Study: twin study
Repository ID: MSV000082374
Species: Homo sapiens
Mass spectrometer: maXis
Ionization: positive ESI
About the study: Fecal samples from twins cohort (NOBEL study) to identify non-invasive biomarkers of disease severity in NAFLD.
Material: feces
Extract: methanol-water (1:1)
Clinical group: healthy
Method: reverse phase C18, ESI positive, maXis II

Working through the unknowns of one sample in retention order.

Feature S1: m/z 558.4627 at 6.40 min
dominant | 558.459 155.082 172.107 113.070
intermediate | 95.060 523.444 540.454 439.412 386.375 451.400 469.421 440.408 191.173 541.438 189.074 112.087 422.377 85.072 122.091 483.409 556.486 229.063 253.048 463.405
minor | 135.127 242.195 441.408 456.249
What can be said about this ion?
Fragments with one fitting formula: 172.107 C7H14N3O2+, 113.070 C5H9N2O+, 95.060 C5H7N2+. No confident formula. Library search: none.

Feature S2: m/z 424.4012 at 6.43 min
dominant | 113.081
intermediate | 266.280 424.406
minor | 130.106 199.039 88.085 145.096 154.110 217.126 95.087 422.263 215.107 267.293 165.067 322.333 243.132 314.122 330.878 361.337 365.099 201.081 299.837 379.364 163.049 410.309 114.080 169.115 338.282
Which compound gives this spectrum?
Fragments with one fitting formula: 145.096 C6H13N2O2+, 113.081 C4H9N4+. No confident formula. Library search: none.

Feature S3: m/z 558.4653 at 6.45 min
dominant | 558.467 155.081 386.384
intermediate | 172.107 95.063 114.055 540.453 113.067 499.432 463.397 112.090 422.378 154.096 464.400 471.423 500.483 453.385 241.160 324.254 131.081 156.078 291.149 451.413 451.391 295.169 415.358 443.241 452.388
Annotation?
Mass differences fit H2O to 540.453. Fragments with one fitting formula: 155.081 C7H11N2O2+, 154.096 C7H12N3O+, 131.081 C5H11N2O2+, 114.055 C5H8NO2+. No confident formula. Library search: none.

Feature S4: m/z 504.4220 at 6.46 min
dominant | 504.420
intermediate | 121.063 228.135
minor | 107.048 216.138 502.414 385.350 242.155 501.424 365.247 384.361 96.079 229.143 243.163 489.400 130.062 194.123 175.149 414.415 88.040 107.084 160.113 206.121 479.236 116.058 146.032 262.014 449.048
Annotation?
No confident formula. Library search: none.

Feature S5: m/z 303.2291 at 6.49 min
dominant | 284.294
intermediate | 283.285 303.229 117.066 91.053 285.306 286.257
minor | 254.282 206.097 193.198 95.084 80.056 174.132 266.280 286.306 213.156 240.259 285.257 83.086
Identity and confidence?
Best ion formula, uncertain: C18H32NaO2+. This scan alone may not settle the call. Much of the strong signal is not assigned to this ion.

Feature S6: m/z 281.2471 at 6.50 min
dominant | 263.236 [C18H31O+] 245.227 83.084 [C6H11+]
intermediate | 97.100 [C7H13+] 111.115 165.128 246.227 95.084 [C7H11+] 133.100 [C10H13+] 163.147 [C12H19+] 109.099 161.132 81.070 [C6H9+] 175.147 179.141 147.116 [C11H15+] 193.158 [C13H21O+] 135.117 [C10H15+] 264.240 151.112 221.225 [C16H29+] 119.086 167.143 125.133 149.131 [C11H17+] 123.116 [C9H15+] 179.180 121.101 [C9H13+]
What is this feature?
Ion C18H33O2+, likely [M+H]+ of C18H32O2; structure open. Class: Fatty Acyls.

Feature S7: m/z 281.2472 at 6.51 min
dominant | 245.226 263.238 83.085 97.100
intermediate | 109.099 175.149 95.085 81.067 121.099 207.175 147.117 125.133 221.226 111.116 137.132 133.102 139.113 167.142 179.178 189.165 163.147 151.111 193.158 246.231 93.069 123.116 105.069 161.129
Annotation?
Composition C18H33O2+; not identified further. This scan alone may not settle the call.

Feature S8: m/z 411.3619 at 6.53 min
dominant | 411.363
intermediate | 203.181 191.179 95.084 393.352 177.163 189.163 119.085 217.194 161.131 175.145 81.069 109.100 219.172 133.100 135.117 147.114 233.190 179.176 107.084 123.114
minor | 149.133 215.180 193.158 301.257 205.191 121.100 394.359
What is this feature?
Fragments with one fitting formula: 161.131 C12H17+, 133.100 C10H13+, 121.100 C9H13+, 119.085 C9H11+, 109.100 C8H13+, 107.084 C8H11+, 95.084 C7H11+, 81.069 C6H9+. No confident formula. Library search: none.

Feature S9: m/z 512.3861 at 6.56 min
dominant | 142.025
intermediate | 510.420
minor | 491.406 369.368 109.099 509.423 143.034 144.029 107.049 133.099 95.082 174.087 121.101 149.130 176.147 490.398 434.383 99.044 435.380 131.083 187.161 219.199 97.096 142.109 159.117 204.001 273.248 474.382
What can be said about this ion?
Best ion formula, uncertain: C29H55NO4P+.

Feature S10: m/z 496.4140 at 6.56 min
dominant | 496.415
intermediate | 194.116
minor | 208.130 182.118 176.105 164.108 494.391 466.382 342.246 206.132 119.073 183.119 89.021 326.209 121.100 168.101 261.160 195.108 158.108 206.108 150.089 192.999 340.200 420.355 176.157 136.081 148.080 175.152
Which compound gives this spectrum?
Fragments with one fitting formula: 121.100 C9H13+. No confident formula. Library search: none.

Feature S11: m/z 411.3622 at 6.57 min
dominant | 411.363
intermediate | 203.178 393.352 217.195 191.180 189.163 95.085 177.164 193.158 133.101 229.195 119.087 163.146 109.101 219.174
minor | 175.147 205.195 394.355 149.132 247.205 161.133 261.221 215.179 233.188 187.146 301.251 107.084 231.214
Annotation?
Fragments with one fitting formula: 149.132 C11H17+, 133.101 C10H13+, 109.101 C8H13+, 107.084 C8H11+, 95.085 C7H11+. No confident formula. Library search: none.

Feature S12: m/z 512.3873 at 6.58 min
dominant | 142.026 [C2H9NO4P+]
intermediate | 491.409 509.417 510.424
minor | 121.104 143.028 492.413 370.357 147.119 283.223 172.108 369.353 468.425 123.044 153.119 434.371 109.099 490.488 424.324 110.104 157.107 163.148 98.110 120.025 110.119 123.118 145.094 163.070
Best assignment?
Ion C29H55NO4P+, likely [M+H]+ of C29H54NO4P; structure open. Class: Steroids and steroid derivatives. This scan alone may not settle the call.
Structure candidates for C29H54NO4P [M+H]+, most likely first: 0.12 CC(C)CCCC(C)C1CCC2C3CCC4CC(OP(=O)(O)OCCN)CCC4(C)C3CCC12C (in silico) | 0.88 none of these

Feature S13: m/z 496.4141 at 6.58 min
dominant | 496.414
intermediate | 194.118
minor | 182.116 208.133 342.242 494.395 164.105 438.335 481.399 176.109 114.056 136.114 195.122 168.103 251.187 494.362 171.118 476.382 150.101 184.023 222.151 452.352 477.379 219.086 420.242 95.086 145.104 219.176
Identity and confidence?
Fragments with one fitting formula: 150.101 C8H12N3+. No confident formula. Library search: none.

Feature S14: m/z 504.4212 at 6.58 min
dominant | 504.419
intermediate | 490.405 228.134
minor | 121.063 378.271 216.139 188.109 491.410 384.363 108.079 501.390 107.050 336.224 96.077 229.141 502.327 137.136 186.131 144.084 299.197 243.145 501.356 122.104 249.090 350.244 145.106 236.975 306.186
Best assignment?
Fragments with one fitting formula: 108.079 C7H10N+. No confident formula. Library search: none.

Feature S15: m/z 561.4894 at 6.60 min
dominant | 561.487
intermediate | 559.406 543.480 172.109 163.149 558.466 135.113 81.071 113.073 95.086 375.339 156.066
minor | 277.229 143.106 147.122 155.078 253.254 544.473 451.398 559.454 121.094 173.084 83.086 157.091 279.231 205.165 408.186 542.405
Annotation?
Best ion formula, uncertain: C36H65O4+. This scan alone may not settle the call.

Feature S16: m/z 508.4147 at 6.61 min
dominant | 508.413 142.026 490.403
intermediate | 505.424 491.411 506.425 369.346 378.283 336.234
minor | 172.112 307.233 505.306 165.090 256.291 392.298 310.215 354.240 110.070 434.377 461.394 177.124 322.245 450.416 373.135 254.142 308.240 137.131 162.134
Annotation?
Mass differences fit H2O to 490.403. Fragments with one fitting formula: 172.112 C12H14N+, 110.070 C5H8N3+. No confident formula. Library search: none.

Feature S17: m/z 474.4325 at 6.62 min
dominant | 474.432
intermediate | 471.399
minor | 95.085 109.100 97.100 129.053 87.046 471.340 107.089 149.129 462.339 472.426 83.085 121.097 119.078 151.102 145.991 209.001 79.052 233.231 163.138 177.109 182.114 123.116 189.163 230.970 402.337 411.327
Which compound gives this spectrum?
Fragments with one fitting formula: 123.116 C9H15+, 109.100 C8H13+, 97.100 C7H13+, 95.085 C7H11+, 83.085 C6H11+. No confident formula. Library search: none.

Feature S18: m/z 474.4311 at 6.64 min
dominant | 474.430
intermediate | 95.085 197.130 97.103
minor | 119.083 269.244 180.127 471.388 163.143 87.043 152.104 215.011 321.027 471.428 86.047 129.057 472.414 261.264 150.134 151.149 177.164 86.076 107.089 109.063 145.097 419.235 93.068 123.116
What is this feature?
Fragments with one fitting formula: 163.143 C7H19N2O2+, 123.116 C9H15+, 95.085 C7H11+, 93.068 C7H9+, 87.043 C4H7O2+. No confident formula. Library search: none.

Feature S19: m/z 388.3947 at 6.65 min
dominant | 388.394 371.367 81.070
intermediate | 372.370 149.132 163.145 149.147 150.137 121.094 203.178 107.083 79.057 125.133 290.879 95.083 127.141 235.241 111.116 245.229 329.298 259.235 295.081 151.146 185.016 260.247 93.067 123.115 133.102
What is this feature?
Best ion formula, uncertain: C27H50N+.
